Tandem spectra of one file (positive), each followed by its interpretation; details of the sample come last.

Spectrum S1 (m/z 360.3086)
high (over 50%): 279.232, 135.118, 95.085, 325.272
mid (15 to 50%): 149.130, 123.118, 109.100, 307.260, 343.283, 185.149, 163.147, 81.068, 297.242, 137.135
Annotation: Precursor loses NH3 to 343.283, H2O + NH3 to 325.272. Small ions: 95.085 C7H11+. No formula scored well. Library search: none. Eluted at 7.6 min.

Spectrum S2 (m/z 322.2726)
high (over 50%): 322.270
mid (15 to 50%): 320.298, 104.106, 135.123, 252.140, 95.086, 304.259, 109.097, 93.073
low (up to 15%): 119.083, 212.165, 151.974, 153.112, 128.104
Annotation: The ion is C20H36NO2+. Eluted at 7.6 min.

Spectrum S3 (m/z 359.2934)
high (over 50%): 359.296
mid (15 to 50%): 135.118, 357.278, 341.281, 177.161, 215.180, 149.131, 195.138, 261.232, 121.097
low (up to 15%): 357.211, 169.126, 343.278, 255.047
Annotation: Precursor loses H2O to 341.281. No formula scored well. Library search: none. Eluted at 7.6 min.

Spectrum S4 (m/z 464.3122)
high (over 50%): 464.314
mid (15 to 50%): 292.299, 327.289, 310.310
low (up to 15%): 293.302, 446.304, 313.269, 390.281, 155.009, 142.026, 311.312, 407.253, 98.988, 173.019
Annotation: C23H47NO6P+; most likely C23H46NO6P as [M+H]+. No structure assigned. Likely class: Glycerophospholipids. Confidence 0.95. Eluted at 7.6 min.
Fragment ions: m/z 142.026 C2H9NO4P+; m/z 155.009 C3H8O5P+; m/z 173.019 C3H10O6P+; m/z 292.299 C20H38N+; m/z 310.310 C20H40NO+; m/z 327.289 C20H39O3+; m/z 407.253 C20H40O6P+ loss of C3H7N; m/z 446.304 C23H45NO5P+ loss of H2O; m/z 464.314 precursor

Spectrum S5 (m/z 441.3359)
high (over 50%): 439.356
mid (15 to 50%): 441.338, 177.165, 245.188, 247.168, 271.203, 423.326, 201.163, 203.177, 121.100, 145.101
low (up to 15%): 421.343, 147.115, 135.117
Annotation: Best ion formula, uncertain: C29H45O3+. Eluted at 7.7 min.

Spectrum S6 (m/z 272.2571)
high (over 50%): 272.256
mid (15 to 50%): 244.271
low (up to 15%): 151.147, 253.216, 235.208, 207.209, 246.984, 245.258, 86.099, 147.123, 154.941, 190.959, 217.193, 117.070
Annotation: Best ion formula, uncertain: C16H34NO2+. Eluted at 7.7 min.

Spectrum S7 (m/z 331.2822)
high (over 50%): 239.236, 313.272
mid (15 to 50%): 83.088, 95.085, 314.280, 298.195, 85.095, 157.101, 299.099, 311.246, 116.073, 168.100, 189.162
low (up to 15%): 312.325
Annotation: Precursor loses H2O to 313.272. Small ions: 95.085 C7H11+. No formula scored well. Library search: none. Eluted at 7.7 min.

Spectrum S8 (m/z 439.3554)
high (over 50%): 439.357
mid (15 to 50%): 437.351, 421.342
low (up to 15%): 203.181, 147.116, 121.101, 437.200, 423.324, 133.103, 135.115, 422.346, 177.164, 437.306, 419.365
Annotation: The ion is C30H47O2+. Eluted at 7.7 min.

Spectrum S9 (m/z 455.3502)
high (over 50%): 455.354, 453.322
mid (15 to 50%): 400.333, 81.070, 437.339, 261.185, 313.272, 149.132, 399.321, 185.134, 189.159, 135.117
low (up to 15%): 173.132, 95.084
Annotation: Precursor loses H2O to 437.339. Small ions: 173.132 C13H17+, 149.132 C11H17+, 135.117 C10H15+, 81.070 C6H9+. No formula scored well. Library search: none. Eluted at 7.7 min.

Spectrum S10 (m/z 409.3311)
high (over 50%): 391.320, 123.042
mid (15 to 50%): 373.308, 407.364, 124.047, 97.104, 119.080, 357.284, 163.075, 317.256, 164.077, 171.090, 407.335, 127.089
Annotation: Best ion formula, uncertain: C25H45O4+. Much of the strong signal is not assigned to this ion. Eluted at 7.8 min.

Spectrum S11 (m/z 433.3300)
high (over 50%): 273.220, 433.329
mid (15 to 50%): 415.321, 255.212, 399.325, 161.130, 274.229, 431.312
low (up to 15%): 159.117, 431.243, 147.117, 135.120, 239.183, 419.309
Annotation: C27H45O4+; most likely C27H44O4 as [M+H]+. No structure assigned. Confidence 0.72. Eluted at 7.8 min.
Fragment ions: m/z 147.117 C11H15+; m/z 159.117 C12H15+; m/z 273.220 C19H29O+; m/z 274.229 C19H30O+•; m/z 415.321 C27H43O3+ loss of H2O; m/z 433.329 precursor
Chance of each structure for C27H44O4 [M+H]+: CC1COC(C2(O)OC3CC4C5CCC6CC(O)CCC6(C)C5CCC4(C)C3C2C)C1: 0.20; CC1COC2(OC3CC4C5CCC6CC(O)CCC6(C)C5CCC4(C)C3C2C)C1CO: 0.11; Barbourgenin, CC1C2C(CC3C4CCC5CC(O)CCC5(C)C4CCC32C)OC12CCC(CO)CO2: 0.06; CC1COC2(OC3CC4C5CCC6CC(O)CCC6(C)C5CCC4(C)C3C2C)C(O)C1: 0.05; other: 0.58

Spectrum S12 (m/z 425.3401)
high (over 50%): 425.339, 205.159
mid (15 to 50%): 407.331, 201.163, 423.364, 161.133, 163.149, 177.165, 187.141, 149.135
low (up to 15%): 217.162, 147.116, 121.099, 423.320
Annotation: Best ion formula, uncertain: C29H45O2+. A better scan would help confirm this. Eluted at 7.8 min.

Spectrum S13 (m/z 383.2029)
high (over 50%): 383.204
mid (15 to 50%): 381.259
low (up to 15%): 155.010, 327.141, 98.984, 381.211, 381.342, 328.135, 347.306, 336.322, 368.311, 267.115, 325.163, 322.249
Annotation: Best ion formula, uncertain: C18H32NaO7+. Eluted at 7.8 min.

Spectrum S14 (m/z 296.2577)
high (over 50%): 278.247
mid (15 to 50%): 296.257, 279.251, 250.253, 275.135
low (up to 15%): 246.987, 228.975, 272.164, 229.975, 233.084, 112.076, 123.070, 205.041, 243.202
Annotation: C18H34NO2+; most likely C18H33NO2 as [M+H]+. No structure assigned. Confidence 0.88. Eluted at 7.8 min.
Fragment ions: m/z 112.076 C6H10NO+; m/z 250.253 C17H32N+ loss of CH2O2; m/z 278.247 C18H32NO+ loss of H2O; m/z 296.257 precursor

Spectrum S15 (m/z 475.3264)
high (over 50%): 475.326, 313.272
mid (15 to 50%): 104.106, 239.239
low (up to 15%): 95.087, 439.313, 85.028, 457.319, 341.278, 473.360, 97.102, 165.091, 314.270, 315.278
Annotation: Best ion formula, uncertain: C25H47O8+. Eluted at 7.9 min.

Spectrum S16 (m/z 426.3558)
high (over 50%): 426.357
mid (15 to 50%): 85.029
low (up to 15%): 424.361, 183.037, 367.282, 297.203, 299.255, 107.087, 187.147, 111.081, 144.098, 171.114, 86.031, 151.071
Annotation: Best ion formula, uncertain: C25H48NO4+. Likely class: Fatty Acyls. Confidence 0.82. Eluted at 7.9 min.
Fragment ions: m/z 85.029 C4H5O2+; m/z 187.147 C14H19+; m/z 297.203 C17H29O4+; m/z 299.255 C18H35O3+; m/z 367.282 C22H39O4+ loss of C3H9N; m/z 426.357 precursor

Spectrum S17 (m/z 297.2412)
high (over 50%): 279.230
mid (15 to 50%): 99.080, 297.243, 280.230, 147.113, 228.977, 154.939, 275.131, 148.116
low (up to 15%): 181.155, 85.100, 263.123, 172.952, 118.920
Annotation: The ion is C18H33O3+. Much of the strong signal is not assigned to this ion. Eluted at 7.9 min.

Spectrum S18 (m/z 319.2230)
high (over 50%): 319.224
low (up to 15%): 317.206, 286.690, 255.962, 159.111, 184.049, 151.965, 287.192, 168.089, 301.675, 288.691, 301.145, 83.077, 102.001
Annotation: The ion is C18H32NaO3+. Another ion of the same compound would help confirm this. Eluted at 7.9 min.

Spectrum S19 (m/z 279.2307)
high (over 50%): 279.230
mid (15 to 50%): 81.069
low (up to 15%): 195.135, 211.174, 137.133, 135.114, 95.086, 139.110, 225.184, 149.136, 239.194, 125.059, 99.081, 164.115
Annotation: The ion is C18H31O2+. A better scan would help confirm this. Eluted at 7.9 min.

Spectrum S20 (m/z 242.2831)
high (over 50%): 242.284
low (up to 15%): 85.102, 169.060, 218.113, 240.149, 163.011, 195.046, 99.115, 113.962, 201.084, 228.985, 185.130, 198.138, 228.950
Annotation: The ion is C16H36N+. Eluted at 7.9 min.

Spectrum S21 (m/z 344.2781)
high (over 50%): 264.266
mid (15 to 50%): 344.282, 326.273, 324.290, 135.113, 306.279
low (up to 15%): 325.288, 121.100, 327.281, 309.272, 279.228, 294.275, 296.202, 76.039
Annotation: The ion is C19H38NO4+. Eluted at 8.0 min.

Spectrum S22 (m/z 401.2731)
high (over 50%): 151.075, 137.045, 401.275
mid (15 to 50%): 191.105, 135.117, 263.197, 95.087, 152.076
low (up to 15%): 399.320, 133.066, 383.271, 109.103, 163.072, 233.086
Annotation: Small ions: 135.117 C10H15+. No formula scored well. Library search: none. Eluted at 8.0 min.

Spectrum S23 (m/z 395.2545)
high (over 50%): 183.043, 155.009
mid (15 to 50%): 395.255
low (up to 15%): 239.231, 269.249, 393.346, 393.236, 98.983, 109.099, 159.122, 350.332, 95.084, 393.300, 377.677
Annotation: Best ion formula, uncertain: C19H40O6P+. Eluted at 8.1 min.

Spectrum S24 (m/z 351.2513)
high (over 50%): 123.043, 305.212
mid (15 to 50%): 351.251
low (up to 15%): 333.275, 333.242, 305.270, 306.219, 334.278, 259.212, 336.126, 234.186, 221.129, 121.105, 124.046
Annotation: C21H35O4+; most likely C21H34O4 as [M+H]+. No structure assigned. Confidence 0.71. Eluted at 8.1 min.
Fragment ions: m/z 123.043 C7H7O2+; m/z 305.212 C19H29O3+ loss of C2H6O; m/z 333.242 C21H33O3+ loss of H2O; m/z 351.251 precursor

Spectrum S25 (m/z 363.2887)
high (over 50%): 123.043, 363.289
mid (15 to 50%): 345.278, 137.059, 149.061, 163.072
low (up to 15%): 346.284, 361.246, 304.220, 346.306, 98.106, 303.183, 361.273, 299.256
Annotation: C23H39O3+; most likely C23H38O3 as [M+H]+. No structure assigned. Confidence 0.82. Eluted at 8.1 min.
Fragment ions: m/z 123.043 C7H7O2+; m/z 137.059 C8H9O2+; m/z 299.256 C18H35O3+ loss of C5H4; m/z 345.278 C23H37O2+ loss of H2O; m/z 363.289 precursor
Chance of each structure for C23H38O3 [M+H]+: Hansfordiol E, CC(O)CCCCCCC=CCCCCCCCc1cc(O)cc(O)c1: 0.05; 2-[(Z,2R)-2-hydroxyheptadec-8-enyl]benzene-1,4-diol, CCCCCCCCC=CCCCCCC(O)Cc1cc(O)ccc1O: 0.04; 5-[(Z,11S)-11-hydroxyheptadec-8-enyl]benzene-1,3-diol, CCCCCCC(O)CC=CCCCCCCCc1cc(O)cc(O)c1: 0.04; other: 0.87

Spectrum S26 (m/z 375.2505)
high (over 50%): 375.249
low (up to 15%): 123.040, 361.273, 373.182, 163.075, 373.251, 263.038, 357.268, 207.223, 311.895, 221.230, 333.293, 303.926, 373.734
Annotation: Best ion formula, uncertain: C21H36NaO4+. Another ion of the same compound would help confirm this. Eluted at 8.1 min.

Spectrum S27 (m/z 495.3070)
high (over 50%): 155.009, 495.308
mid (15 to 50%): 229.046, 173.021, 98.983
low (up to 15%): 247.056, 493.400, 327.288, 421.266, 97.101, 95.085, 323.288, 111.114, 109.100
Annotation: Likely the lipid LPG O-18:2 (C24H47O8P, [M+H]+). Confidence 0.75. Eluted at 8.1 min.
Fragment ions: m/z 97.101 C7H13+; m/z 98.983 H4O4P+; m/z 155.009 C3H8O5P+; m/z 173.021 C3H10O6P+; m/z 229.046 C6H14O7P+; m/z 247.056 C6H16O8P+; m/z 327.288 C20H39O3+; m/z 495.308 precursor

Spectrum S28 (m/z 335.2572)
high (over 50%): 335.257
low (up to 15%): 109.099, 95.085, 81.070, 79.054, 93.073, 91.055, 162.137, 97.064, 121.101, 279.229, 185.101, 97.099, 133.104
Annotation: Best ion formula, uncertain: C21H35O3+. Eluted at 8.1 min.

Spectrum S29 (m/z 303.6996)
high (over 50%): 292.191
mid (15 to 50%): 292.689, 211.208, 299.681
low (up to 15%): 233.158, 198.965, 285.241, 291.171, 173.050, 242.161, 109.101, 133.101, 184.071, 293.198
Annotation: No formula scored well. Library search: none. Eluted at 8.2 min.

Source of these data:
Organism or sample type: Mus musculus
MS platform: Bruker impact HD (Q-TOF)
Preparation in this study: Tissue and biofluid extracts analysed by LC-MS/MS on a Bruker impact HD Q-TOF.
Sample: treatment: saline (vehicle control); time: embryonic day 17.5; material: feces
Project: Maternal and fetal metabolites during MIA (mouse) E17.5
